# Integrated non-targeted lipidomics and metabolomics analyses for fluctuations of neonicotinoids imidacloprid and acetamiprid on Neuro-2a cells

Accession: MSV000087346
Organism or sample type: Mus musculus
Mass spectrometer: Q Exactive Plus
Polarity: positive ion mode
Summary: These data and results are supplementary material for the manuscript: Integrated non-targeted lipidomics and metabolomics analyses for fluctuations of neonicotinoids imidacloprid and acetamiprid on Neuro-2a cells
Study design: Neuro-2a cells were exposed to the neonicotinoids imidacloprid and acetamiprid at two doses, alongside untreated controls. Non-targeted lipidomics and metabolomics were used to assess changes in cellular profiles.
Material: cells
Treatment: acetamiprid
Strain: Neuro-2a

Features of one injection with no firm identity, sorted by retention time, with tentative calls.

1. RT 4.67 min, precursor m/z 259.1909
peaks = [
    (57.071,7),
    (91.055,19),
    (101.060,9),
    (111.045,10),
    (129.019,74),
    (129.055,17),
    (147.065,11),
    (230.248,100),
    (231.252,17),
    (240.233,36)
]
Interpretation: Ion formula probably C14H27O4+. This spectrum alone may not be enough to confirm it. Some main peaks are unassigned, so the spectrum may be mixed.

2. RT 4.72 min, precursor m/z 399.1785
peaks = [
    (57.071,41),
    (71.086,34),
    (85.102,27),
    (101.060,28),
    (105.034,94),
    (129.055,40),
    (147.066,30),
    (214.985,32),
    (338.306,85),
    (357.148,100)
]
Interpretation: By mass alone: 129.055 C6H9O3+, 101.060 C5H9O2+, 85.102 C6H13+, 71.086 C5H11+.

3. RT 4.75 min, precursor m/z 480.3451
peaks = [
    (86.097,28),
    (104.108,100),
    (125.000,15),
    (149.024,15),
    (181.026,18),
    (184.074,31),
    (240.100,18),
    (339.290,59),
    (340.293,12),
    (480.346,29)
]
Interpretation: C24H51NO6P+; most likely C24H50NO6P as [M+H]+. No structure assigned. Likely class: Glycerophospholipids.
Peaks: m/z 86.097 C5H12N+; m/z 104.108 C5H14NO+; m/z 125.000 C2H6O4P+; m/z 149.024 C8H5O3+; m/z 181.026 C5H10O5P+; m/z 184.074 C5H15NO4P+; m/z 240.100 C8H19NO5P+; m/z 339.290 C21H39O3+; m/z 480.346 precursor

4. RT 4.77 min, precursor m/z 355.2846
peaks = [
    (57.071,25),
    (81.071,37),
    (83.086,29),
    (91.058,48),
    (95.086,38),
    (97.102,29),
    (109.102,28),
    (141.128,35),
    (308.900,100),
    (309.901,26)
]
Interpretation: Ion formula probably C19H40NaO4+.

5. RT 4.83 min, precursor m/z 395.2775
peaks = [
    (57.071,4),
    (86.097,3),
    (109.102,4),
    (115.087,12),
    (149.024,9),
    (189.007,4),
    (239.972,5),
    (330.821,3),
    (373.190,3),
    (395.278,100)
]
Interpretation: By mass alone: 115.087 C5H11N2O+, 109.102 C8H13+, 86.097 C5H12N+.

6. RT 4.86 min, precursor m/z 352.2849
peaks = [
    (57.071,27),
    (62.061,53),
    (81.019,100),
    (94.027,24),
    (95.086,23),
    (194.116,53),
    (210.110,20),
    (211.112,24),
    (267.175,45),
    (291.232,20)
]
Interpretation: C21H38NO3+; most likely C21H37NO3 as [M+H]+. No structure assigned.

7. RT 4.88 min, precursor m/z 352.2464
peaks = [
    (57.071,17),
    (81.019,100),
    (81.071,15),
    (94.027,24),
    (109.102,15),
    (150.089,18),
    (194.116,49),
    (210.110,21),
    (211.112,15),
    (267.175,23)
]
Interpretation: By mass alone: 109.102 C8H13+, 81.071 C6H9+, 57.071 C4H9+.

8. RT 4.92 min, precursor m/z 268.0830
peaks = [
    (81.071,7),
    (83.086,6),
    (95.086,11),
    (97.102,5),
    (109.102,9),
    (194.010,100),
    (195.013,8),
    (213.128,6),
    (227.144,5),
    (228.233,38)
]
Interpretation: By mass alone: 109.102 C8H13+, 95.086 C7H11+, 83.086 C6H11+, 81.071 C6H9+.
